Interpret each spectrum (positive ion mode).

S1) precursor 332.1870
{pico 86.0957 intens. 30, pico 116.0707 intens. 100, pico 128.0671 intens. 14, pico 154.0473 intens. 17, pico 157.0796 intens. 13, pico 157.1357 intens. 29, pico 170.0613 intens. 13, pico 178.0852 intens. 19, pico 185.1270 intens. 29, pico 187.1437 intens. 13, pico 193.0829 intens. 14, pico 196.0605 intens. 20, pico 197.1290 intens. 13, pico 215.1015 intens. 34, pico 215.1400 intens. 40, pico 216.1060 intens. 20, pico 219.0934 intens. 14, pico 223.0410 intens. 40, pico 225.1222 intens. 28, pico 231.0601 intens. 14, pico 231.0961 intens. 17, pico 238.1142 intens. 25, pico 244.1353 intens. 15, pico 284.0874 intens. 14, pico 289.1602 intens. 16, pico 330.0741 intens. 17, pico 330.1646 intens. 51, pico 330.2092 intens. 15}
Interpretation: Small ions: 116.0707 C5H10NO2+, 86.0957 C5H12N+. Often a marker: 86.0957 (leucine or isoleucine immonium); isomers are possible. RT = 1.8 min

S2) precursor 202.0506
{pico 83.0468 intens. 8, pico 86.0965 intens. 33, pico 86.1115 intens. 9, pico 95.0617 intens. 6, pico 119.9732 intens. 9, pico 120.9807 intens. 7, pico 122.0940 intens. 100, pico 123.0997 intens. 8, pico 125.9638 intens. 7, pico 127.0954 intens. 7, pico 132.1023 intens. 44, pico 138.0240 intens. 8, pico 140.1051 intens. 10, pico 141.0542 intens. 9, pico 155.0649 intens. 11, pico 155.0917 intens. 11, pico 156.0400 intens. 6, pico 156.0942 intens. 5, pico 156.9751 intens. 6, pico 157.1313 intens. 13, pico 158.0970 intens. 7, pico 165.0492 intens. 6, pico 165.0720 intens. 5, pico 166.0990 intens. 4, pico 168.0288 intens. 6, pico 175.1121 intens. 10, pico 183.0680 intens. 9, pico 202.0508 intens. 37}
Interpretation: [M+Na]+ of C6H13NO3S; best candidate, uncertain: Cyclamate, O=S(=O)(O)NC1CCCCC1. Estimated probability 0.58. RT = 1.7 min.
Fragment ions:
  83.0468 C3H8NaO+ (loss of C3H5NO2S)
  86.0965 C5H12N+ (loss of CHNaO3S)
  122.0940 C6H13NNa+ (loss of SO3)
  202.0508 precursor
Ranked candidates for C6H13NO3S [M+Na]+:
  Cyclamate, O=S(=O)(O)NC1CCCCC1: 58%
  something else: 42%

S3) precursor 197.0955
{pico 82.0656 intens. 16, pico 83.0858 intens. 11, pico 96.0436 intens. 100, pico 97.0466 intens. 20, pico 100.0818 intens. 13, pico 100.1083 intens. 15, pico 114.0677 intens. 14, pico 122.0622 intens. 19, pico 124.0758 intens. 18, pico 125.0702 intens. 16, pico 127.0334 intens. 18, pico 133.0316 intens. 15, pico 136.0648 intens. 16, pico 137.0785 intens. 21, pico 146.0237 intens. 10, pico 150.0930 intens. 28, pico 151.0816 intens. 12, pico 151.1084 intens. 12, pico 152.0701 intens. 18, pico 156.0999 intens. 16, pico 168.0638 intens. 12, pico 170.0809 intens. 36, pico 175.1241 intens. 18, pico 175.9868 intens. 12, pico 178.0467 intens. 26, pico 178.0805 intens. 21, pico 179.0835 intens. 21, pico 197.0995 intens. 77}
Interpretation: Small ions: 83.0858 C6H11+. RT = 1.7 min

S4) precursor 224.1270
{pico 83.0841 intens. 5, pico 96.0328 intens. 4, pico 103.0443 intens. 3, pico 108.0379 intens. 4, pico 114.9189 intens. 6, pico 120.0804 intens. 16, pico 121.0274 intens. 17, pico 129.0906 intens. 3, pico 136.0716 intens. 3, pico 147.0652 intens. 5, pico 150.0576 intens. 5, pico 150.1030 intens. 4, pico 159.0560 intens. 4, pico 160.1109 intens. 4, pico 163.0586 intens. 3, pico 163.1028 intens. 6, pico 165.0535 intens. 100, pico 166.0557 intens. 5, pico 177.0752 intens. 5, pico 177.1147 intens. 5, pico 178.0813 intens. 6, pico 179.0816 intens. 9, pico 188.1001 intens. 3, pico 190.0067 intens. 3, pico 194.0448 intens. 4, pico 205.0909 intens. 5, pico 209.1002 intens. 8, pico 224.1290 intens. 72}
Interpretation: Ion formula probably C12H18NO3+. The call may need more than this one scan. Estimated probability 0.54. RT = 1.8 min.
Fragment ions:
  120.0804 C8H10N+ (loss of C4H8O3)
  121.0274 C7H5O2+ (loss of C5H13NO)
  160.1109 C11H14N+ (loss of CH2O2 + H2O)
  165.0535 C9H9O3+ (loss of C3H9N)
  224.1290 precursor
Ranked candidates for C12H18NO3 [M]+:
  4-Hydroxybenzoylcholine, C[N+](C)(C)CCOC(=O)c1ccc(O)cc1: 14%
  something else: 86%

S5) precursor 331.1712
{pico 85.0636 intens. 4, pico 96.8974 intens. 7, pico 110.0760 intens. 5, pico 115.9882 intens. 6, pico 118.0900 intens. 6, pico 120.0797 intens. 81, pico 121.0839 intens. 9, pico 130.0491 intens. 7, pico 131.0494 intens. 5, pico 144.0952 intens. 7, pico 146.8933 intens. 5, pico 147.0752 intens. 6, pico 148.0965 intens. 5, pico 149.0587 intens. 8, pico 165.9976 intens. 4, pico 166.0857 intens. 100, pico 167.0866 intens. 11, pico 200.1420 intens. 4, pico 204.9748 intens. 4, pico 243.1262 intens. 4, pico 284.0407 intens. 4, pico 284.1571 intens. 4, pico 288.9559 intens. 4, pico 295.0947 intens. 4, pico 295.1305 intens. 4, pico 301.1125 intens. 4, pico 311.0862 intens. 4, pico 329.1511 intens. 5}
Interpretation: Small ions: 148.0965 C6H14NO3+, 130.0491 C5H8NO3+. RT = 1.2 min

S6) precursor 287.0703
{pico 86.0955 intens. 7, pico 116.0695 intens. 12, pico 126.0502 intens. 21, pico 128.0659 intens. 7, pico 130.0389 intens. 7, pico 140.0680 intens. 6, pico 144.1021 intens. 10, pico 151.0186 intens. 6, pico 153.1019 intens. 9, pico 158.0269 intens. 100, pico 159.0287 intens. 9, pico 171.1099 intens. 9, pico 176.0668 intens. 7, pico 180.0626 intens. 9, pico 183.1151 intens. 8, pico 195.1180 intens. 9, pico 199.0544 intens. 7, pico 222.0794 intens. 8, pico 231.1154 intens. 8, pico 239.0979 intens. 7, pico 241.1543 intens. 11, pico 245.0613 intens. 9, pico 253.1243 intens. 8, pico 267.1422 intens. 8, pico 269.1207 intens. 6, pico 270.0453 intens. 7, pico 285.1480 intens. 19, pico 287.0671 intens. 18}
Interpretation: Neutral losses: C5H7NO3 to 158.0269. Small ions: 153.1019 C8H13N2O+, 144.1021 C7H14NO2+. RT = 1.9 min

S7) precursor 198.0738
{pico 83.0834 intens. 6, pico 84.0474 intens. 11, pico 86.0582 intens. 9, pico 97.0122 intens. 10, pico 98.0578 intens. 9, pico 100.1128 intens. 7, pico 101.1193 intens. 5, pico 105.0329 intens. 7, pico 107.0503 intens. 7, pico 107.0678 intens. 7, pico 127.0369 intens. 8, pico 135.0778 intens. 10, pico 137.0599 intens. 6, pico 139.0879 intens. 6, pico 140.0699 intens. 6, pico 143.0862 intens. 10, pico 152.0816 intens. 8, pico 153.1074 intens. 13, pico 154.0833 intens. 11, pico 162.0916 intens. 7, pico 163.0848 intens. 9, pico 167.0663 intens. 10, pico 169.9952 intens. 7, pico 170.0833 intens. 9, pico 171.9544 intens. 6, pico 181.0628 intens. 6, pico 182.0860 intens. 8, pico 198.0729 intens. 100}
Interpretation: Composition C7H13NNaO4+; not identified further. This ion alone may not settle the call. RT = 1.7 min

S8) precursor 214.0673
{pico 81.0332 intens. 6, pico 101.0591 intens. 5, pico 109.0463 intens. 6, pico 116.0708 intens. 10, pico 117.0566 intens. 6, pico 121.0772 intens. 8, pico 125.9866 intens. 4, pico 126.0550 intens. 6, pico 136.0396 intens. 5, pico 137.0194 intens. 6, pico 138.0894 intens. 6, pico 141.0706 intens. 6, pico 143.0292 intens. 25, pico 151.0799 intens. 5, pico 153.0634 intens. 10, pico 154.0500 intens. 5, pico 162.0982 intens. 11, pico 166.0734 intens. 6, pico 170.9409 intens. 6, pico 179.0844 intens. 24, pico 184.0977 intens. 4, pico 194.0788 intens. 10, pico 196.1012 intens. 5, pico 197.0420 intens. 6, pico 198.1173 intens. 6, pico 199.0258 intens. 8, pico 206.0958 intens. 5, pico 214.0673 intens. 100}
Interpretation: Small ions: 116.0708 C5H10NO2+. RT = 0.7 min

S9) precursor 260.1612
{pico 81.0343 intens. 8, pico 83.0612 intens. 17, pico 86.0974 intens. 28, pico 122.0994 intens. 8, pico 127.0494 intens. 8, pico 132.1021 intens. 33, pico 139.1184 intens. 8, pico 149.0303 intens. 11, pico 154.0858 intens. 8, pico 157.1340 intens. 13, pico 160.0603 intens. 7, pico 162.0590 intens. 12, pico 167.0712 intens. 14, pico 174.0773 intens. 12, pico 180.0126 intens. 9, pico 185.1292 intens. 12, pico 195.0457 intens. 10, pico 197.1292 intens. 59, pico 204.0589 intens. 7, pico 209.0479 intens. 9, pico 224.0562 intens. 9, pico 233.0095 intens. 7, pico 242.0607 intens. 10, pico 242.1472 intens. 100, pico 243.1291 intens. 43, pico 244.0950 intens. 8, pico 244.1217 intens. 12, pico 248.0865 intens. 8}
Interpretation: Ion formula probably C11H22N3O4+. This scan alone may not settle the call. RT = 1.5 min

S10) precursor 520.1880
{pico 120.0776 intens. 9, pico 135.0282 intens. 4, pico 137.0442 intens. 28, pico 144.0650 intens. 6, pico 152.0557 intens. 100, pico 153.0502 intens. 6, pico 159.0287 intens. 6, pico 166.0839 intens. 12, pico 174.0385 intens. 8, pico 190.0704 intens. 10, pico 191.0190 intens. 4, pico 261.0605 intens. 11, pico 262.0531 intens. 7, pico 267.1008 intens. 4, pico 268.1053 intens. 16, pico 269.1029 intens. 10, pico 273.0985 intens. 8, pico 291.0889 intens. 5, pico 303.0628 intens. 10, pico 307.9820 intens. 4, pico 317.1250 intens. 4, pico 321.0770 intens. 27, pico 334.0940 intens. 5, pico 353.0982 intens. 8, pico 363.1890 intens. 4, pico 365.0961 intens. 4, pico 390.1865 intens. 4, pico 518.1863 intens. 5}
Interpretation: Small ions: 144.0650 C6H10NO3+. RT = 1.1 min

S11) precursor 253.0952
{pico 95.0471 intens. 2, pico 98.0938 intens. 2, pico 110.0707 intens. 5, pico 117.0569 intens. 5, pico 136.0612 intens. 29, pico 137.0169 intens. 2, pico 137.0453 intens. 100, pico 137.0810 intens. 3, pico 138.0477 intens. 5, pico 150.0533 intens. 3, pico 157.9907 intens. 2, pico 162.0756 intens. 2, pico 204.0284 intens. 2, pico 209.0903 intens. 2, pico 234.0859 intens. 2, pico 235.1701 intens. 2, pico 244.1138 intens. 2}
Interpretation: Small ions: 110.0707 C5H8N3+. RT = 0.8 min

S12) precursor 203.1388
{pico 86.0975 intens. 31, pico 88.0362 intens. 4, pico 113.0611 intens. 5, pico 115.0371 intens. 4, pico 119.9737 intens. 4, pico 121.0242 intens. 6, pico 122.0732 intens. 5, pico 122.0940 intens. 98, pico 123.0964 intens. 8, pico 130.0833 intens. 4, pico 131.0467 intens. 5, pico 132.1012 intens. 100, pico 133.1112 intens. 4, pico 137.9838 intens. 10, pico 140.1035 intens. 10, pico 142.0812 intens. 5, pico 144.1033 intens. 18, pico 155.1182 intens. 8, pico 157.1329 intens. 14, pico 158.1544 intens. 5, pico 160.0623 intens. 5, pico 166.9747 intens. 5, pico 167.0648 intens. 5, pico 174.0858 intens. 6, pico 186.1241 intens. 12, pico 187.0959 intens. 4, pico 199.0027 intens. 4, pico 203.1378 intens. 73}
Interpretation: C9H19N2O3+; most likely C9H18N2O3 as [M+H]+. No structure assigned. RT = 1.7 min

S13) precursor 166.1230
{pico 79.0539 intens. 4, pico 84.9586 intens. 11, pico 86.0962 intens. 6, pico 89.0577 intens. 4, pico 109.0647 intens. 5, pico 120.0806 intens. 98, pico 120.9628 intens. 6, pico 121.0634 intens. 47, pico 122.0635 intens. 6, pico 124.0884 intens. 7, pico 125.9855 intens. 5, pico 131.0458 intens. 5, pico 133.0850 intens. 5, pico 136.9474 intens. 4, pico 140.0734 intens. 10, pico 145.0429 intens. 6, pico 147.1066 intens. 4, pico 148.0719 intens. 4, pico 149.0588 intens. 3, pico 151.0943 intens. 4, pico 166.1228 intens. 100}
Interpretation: Composition C10H16NO+; not identified further. This scan alone may not settle the call. Estimated probability 0.96. RT = 1.0 min.
Fragment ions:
  79.0539 C6H7+ (loss of C4H9NO)
  86.0962 C5H12N+ (loss of C5H4O)
  109.0647 C7H9O+ (loss of C3H7N)
  120.0806 C8H10N+ (loss of C2H6O)
  166.1228 precursor

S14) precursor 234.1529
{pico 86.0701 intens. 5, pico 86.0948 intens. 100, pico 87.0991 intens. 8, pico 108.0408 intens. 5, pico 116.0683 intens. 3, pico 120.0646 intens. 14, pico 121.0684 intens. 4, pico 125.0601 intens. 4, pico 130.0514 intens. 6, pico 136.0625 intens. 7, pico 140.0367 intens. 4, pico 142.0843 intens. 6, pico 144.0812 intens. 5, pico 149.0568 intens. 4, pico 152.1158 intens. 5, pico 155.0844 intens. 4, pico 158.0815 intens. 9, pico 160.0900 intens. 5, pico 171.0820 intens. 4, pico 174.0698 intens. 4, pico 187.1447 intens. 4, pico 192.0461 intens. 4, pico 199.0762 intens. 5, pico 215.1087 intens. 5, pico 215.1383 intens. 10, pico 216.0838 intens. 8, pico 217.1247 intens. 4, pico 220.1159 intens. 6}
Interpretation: Unassigned. RT = 0.7 min

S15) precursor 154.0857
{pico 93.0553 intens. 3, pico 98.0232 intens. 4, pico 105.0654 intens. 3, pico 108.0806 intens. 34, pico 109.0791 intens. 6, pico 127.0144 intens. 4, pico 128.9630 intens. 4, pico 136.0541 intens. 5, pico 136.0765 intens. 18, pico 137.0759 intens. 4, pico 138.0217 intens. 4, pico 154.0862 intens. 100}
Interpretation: C8H12NO2+; most likely C8H11NO2 as [M+H]+. No structure assigned. RT = 0.6 min

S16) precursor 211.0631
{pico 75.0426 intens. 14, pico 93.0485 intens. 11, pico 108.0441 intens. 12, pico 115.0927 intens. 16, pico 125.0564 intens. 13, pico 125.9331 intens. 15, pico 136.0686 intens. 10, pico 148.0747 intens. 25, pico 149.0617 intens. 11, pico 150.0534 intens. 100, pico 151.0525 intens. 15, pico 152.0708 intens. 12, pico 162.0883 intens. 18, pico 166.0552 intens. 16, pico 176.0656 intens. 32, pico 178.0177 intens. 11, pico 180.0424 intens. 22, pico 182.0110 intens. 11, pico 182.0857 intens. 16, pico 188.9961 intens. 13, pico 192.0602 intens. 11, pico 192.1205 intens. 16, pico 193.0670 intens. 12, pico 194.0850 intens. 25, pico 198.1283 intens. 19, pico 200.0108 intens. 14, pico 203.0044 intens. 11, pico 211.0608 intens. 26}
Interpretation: Small ions: 108.0441 C6H6NO+. RT = 0.9 min

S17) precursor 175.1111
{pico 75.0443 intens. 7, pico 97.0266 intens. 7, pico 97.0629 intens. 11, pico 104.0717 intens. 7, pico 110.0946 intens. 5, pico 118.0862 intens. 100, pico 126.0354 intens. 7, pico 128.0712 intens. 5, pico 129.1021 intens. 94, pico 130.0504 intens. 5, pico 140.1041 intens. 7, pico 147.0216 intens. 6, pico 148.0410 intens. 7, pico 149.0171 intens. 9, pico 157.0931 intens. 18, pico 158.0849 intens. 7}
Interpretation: No annotation. RT = 0.7 min

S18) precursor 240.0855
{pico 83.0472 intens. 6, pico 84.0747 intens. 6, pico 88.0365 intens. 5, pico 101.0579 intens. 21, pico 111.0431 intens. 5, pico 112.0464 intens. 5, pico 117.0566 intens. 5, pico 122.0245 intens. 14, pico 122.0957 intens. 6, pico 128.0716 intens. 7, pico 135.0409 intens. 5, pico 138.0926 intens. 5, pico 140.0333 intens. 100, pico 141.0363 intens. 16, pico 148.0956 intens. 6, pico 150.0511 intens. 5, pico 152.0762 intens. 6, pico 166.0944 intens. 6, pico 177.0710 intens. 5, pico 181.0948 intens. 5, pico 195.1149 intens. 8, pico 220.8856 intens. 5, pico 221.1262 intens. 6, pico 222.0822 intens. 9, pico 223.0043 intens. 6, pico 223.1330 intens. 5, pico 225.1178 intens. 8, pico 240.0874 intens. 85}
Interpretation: C11H14NO5+; most likely C11H13NO5 as [M+H]+. No structure assigned. This scan alone may not settle the call. Estimated probability 0.74. RT = 0.8 min.
Fragment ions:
  111.0431 C6H7O2+ (loss of C5H7NO3)
  122.0957 C8H12N+ (loss of C3H2O5)
  140.0333 C6H6NO3+ (loss of C5H8O2)
  240.0874 precursor

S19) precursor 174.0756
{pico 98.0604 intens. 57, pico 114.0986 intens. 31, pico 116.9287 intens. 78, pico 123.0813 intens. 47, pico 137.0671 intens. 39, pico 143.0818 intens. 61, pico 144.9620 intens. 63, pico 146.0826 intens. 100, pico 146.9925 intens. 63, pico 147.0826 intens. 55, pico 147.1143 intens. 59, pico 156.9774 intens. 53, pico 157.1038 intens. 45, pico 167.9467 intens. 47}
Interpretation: Ion formula probably C7H12NO4+. This scan alone may not settle the call. RT = 1.0 min

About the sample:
Organism: Homo sapiens
Instrument: maXis impact HD
This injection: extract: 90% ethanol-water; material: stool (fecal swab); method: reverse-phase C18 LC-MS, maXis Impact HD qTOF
Data set: American Gut Phase 1 - Metabolomics
MassIVE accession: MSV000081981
